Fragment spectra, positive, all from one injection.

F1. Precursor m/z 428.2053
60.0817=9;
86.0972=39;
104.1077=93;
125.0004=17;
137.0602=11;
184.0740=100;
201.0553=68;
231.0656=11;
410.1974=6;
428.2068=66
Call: Likely the lipid LPC 9:1;O2 (C17H34NO9P, [M+H]+). It comes off at 8.3 min.
Assigned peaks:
  60.0817 C3H10N+
  86.0972 C5H12N+
  104.1077 C5H14NO+
  125.0004 C2H6O4P+
  137.0602 C8H9O2+
  184.0740 C5H15NO4P+
  201.0553 C12H9O3+
  231.0656 C13H11O4+
  428.2068 C17H35NO9P+ precursor

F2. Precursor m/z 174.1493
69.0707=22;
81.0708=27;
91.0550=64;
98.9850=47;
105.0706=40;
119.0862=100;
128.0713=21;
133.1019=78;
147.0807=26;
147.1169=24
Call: Ion C9H20NO2+, likely [M+H]+ of C9H19NO2; structure open. Some main peaks are unassigned, so the spectrum may be mixed. It comes off at 8.3 min.

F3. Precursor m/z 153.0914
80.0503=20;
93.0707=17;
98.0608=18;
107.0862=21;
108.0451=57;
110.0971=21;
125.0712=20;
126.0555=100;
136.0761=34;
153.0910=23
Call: Ion C9H13O2+, likely [M+H]+ of C9H12O2; structure open. Some main peaks are unassigned, so the spectrum may be mixed. It comes off at 8.3 min.

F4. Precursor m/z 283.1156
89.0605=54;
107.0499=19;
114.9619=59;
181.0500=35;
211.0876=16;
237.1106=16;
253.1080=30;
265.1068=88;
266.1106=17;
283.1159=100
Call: Losses from the precursor: H2O to 265.1068, CH2O2 to 237.1106. Low-mass fragments fit 107.0499 C7H7O+, 89.0605 C4H9O2+. It comes off at 8.3 min.

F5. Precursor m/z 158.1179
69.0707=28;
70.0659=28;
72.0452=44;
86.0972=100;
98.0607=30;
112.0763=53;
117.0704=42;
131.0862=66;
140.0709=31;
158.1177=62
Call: Ion C8H16NO2+, likely [M+H]+ of C8H15NO2; structure open. It comes off at 8.3 min.
Assigned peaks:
  69.0707 C5H9+
  70.0659 C4H8N+
  72.0452 C3H6NO+
  86.0972 C5H12N+
  98.0607 C5H8NO+
  112.0763 C6H10NO+
  158.1177 C8H16NO2+ precursor

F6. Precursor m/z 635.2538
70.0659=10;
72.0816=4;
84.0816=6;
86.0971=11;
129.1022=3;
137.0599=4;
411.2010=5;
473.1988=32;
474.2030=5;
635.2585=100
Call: Low-mass fragments fit 86.0971 C5H12N+, 84.0816 C5H10N+, 72.0816 C4H10N+, 70.0659 C4H8N+. It comes off at 8.3 min.

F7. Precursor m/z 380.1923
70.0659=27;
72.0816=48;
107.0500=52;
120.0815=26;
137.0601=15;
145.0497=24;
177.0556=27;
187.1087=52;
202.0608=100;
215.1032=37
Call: The ion is C16H30NO9+. Another ion of the same compound would help confirm this. It comes off at 8.3 min.
Assigned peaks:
  70.0659 C4H8N+
  72.0816 C4H10N+
  107.0500 C7H7O+
  120.0815 C8H10N+
  137.0601 C8H9O2+
  145.0497 C6H9O4+
  177.0556 C10H9O3+

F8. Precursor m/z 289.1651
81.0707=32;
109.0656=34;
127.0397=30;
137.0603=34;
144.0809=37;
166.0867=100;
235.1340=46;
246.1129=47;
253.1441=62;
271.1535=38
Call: Losses from the precursor: 2 H2O to 253.1441, 3 H2O to 235.1340. Low-mass fragments fit 127.0397 C6H7O3+, 109.0656 C7H9O+, 81.0707 C6H9+. It comes off at 8.4 min.

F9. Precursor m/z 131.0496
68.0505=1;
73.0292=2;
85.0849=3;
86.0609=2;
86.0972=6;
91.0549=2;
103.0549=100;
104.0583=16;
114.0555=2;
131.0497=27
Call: The ion is C9H7O+. A better scan would help confirm this. It comes off at 8.4 min.
Assigned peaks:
  103.0549 C8H7+
  131.0497 C9H7O+ precursor

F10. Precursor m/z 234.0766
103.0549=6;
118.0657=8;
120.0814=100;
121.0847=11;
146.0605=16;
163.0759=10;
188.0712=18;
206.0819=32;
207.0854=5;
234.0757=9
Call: Tentatively n-carboxyacetyl-d-phenylalanine, O=C(O)CC(=O)NC(Cc1ccccc1)C(=O)O (C12H13NO5, [M+H-H2O]+). It comes off at 8.4 min.
Assigned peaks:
  103.0549 C8H7+
  118.0657 C8H8N+
  120.0814 C8H10N+
  146.0605 C9H8NO+
  163.0759 C10H11O2+
  188.0712 C11H10NO2+
  206.0819 C11H12NO3+
  234.0757 C12H12NO4+ precursor
Chance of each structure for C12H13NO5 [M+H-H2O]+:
  n-carboxyacetyl-d-phenylalanine, O=C(O)CC(=O)NC(Cc1ccccc1)C(=O)O: 51%
  not listed: 49%

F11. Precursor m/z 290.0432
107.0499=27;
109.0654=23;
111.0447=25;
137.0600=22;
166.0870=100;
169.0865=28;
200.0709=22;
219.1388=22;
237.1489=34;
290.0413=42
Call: Tentatively n-carboxyacetyl-d-phenylalanine, O=C(O)CC(=O)NC(Cc1ccccc1)C(=O)O (C12H13NO5, [M+K]+). Another ion of the same compound would help confirm this. It comes off at 8.4 min.
Assigned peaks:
  107.0499 C7H7O+
  109.0654 C7H9O+
  111.0447 C6H7O2+
  137.0600 C8H9O2+
  166.0870 C9H12NO2+
  169.0865 C9H13O3+
  200.0709 C12H10NO2+
  290.0413 C12H13KNO5+ precursor

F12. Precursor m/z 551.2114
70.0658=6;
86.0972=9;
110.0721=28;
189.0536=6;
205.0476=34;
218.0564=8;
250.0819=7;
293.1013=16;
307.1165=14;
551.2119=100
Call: Low-mass fragments fit 110.0721 C5H8N3+, 86.0972 C5H12N+, 70.0658 C4H8N+. It comes off at 8.4 min.

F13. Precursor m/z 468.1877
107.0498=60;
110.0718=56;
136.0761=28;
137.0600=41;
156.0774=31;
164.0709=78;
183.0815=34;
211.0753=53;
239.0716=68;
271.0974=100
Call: Tentative composition C22H30NO10+. It comes off at 8.4 min.
Assigned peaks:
  107.0498 C7H7O+
  137.0600 C8H9O2+
  164.0709 C9H10NO2+
  183.0815 C13H11O+
  239.0716 C15H11O3+
  271.0974 C16H15O4+

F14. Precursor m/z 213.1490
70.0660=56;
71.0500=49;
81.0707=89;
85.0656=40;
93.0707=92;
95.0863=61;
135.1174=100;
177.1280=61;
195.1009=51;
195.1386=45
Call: Losses from the precursor: H2O to 195.1386, 2 H2O to 177.1280. Low-mass fragments fit 135.1174 C10H15+, 95.0863 C7H11+, 93.0707 C7H9+, 85.0656 C5H9O+, 81.0707 C6H9+, 71.0500 C4H7O+. It comes off at 8.4 min.

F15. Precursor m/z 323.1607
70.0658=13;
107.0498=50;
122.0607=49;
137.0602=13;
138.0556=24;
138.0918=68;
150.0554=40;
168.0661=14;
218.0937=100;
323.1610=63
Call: Ion C16H23N2O5+, likely [M+H]+ of C16H22N2O5; structure open. It comes off at 8.4 min.
Assigned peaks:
  70.0658 C4H8N+
  107.0498 C7H7O+
  122.0607 C7H8NO+
  137.0602 C8H9O2+
  138.0556 C7H8NO2+
  138.0918 C8H12NO+
  150.0554 C8H8NO2+
  168.0661 C8H10NO3+
  323.1610 C16H23N2O5+ precursor

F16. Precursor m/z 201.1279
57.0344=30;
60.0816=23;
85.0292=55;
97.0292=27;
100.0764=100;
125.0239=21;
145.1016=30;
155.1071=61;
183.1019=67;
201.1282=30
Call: Low-mass fragments fit 145.1016 C11H13+. It comes off at 8.4 min.

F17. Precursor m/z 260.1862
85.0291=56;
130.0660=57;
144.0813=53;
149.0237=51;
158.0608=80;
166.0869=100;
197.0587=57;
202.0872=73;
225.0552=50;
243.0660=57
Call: Tentative composition C13H26NO4+. The call may need more than this one scan. Some main peaks are unassigned, so the spectrum may be mixed. It comes off at 8.4 min.

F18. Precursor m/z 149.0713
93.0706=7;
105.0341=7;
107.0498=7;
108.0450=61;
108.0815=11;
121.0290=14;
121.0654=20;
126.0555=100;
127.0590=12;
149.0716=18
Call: Tentative composition C8H9N2O+. It comes off at 8.4 min.

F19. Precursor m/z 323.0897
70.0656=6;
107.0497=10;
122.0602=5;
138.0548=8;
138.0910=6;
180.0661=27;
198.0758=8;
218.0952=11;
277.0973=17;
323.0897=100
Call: Low-mass fragments fit 122.0602 C7H8NO+, 107.0497 C7H7O+, 70.0656 C4H8N+. It comes off at 8.4 min.

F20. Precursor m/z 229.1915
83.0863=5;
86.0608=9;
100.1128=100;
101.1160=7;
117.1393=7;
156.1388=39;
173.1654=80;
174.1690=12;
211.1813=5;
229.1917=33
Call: Likely N-[6-(propanoylamino)hexyl]propanamide, CCC(=O)NCCCCCCNC(=O)CC (C12H24N2O2, [M+H]+). Class: Carboxylic acids and derivatives. It comes off at 8.4 min.
Assigned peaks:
  83.0863 C6H11+
  86.0608 C4H8NO+ (*CNC(=O)CC)
  100.1128 C6H14N+
  117.1393 C6H17N2+
  156.1388 C9H18NO+ (*CCCCCCNC(=O)CC)
  173.1654 C9H21N2O+ (*NCCCCCCNC(=O)CC)
  211.1813 C12H23N2O+
  229.1917 C12H25N2O2+ precursor
Chance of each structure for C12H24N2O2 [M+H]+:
  N-[6-(propanoylamino)hexyl]propanamide, CCC(=O)NCCCCCCNC(=O)CC: 73%
  not listed: 27%

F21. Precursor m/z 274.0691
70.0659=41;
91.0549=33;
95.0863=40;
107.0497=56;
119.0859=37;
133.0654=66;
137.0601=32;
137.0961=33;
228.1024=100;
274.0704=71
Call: Ion C12H13NNaO5+, likely [M+Na]+ of C12H13NO5; structure open. Another ion of the same compound would help confirm this. It comes off at 8.4 min.
Assigned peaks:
  70.0659 C4H8N+
  91.0549 C7H7+
  95.0863 C7H11+
  107.0497 C7H7O+
  119.0859 C9H11+
  133.0654 C9H9O+
  137.0601 C8H9O2+
  137.0961 C9H13O+
  274.0704 C12H13NNaO5+ precursor

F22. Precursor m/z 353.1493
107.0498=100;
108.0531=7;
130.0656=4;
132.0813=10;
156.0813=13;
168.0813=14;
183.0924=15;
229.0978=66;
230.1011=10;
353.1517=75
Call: Formula candidates: C20H21N2O4+, score 0.48. Low-mass fragments fit 156.0813 C11H10N+, 132.0813 C9H10N+, 107.0498 C7H7O+. It comes off at 8.4 min.

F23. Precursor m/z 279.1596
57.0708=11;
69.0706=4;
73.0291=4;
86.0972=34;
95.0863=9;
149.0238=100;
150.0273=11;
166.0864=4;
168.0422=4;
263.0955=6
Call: Low-mass fragments fit 95.0863 C7H11+, 86.0972 C5H12N+. It comes off at 8.4 min.

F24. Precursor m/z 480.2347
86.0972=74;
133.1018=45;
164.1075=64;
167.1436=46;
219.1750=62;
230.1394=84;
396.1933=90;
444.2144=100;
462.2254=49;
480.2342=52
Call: Ion C23H34N3O8+, likely [M+H]+ of C23H33N3O8; structure open. A better scan would help confirm this. It comes off at 8.4 min.
Assigned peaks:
  86.0972 C5H12N+
  133.1018 C10H13+
  164.1075 C10H14NO+
  167.1436 C11H19O+
  219.1750 C15H23O+
  230.1394 C11H20NO4+
  396.1933 C22H26N3O4+
  444.2144 C23H30N3O6+
  462.2254 C23H32N3O7+
  480.2342 C23H34N3O8+ precursor
Chance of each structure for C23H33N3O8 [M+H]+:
  CC(C)CC(NCC(=O)C(O)C(O)C(O)CO)C(=O)NC(Cc1c[nH]c2ccccc12)C(=O)O (in silico): 12%
  CCC(C)C(NCC(=O)C(O)C(O)C(O)CO)C(=O)NC(Cc1c[nH]c2ccccc12)C(=O)O (in silico): 4%
  not listed: 84%

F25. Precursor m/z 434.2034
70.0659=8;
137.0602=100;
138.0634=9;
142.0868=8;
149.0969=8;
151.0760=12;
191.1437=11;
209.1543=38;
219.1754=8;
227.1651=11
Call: Ion C19H32NO10+, likely [M+NH4]+ of C19H28O10; structure open. It comes off at 8.4 min.
Assigned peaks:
  137.0602 C8H9O2+
  149.0969 C10H13O+
  151.0760 C9H11O2+
  191.1437 C13H19O+
  209.1543 C13H21O2+
  219.1754 C15H23O+
  227.1651 C13H23O3+

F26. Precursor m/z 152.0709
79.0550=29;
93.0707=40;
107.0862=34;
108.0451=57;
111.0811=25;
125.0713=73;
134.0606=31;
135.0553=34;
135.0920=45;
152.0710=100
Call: The ion is C8H10NO2+. It comes off at 8.4 min.
Assigned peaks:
  79.0550 C6H7+
  93.0707 C7H9+
  108.0451 C6H6NO+
  134.0606 C8H8NO+
  152.0710 C8H10NO2+ precursor

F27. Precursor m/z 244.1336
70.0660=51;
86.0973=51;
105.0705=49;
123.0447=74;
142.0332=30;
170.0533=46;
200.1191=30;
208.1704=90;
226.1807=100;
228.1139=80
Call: Low-mass fragments fit 123.0447 C7H7O2+, 105.0705 C8H9+, 86.0973 C5H12N+, 70.0660 C4H8N+. It comes off at 8.4 min.

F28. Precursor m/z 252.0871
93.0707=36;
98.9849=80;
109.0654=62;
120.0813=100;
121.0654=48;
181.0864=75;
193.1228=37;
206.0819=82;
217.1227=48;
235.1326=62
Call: Ion C12H14NO5+, likely [M+H]+ of C12H13NO5; structure open. It comes off at 8.4 min.
Assigned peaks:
  93.0707 C7H9+
  109.0654 C7H9O+
  120.0813 C8H10N+
  121.0654 C8H9O+
  181.0864 C10H13O3+
  206.0819 C11H12NO3+
Chance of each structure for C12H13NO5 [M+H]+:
  n-carboxyacetyl-d-phenylalanine, O=C(O)CC(=O)NC(Cc1ccccc1)C(=O)O: 10%
  not listed: 90%

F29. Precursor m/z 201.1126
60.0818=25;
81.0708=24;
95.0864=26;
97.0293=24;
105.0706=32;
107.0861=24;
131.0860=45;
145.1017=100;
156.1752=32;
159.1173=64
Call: Low-mass fragments fit 107.0861 C8H11+, 97.0293 C5H5O2+, 95.0864 C7H11+, 81.0708 C6H9+. It comes off at 8.5 min.

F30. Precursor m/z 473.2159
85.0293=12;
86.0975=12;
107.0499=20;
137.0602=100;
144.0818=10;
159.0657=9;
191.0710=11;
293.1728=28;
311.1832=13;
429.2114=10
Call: Low-mass fragments fit 144.0818 C10H10N+, 107.0499 C7H7O+, 85.0293 C4H5O2+. It comes off at 8.5 min.

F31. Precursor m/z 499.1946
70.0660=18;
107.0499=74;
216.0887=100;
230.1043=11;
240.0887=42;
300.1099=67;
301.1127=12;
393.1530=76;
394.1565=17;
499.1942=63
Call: Low-mass fragments fit 107.0499 C7H7O+, 70.0660 C4H8N+. It comes off at 8.5 min.

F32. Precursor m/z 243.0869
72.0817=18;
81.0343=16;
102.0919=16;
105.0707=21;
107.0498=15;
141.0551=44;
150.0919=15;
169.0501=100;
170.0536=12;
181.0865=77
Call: Ion C11H15O6+, likely [M+H]+ of C11H14O6; structure open. It comes off at 8.5 min.
Assigned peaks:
  81.0343 C5H5O+
  105.0707 C8H9+
  107.0498 C7H7O+
  141.0551 C7H9O3+
  169.0501 C8H9O4+
  181.0865 C10H13O3+

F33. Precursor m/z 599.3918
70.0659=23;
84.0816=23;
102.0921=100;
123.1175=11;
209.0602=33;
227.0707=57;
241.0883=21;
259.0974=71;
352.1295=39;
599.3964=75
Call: Low-mass fragments fit 123.1175 C9H15+, 102.0921 C5H12NO+, 84.0816 C5H10N+, 70.0659 C4H8N+. It comes off at 8.5 min.

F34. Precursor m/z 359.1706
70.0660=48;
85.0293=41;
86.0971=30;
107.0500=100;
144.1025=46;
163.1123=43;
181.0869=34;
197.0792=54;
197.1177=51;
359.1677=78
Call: Losses from the precursor: C6H10O5 to 197.1177. Low-mass fragments fit 163.1123 C11H15O+, 144.1025 C7H14NO2+, 107.0500 C7H7O+, 86.0971 C5H12N+, 85.0293 C4H5O2+, 70.0660 C4H8N+. It comes off at 8.5 min.

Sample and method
Organism or sample type: Cyrtopodium glutiniferum
Acquired on: Q Exactive Plus
Preparation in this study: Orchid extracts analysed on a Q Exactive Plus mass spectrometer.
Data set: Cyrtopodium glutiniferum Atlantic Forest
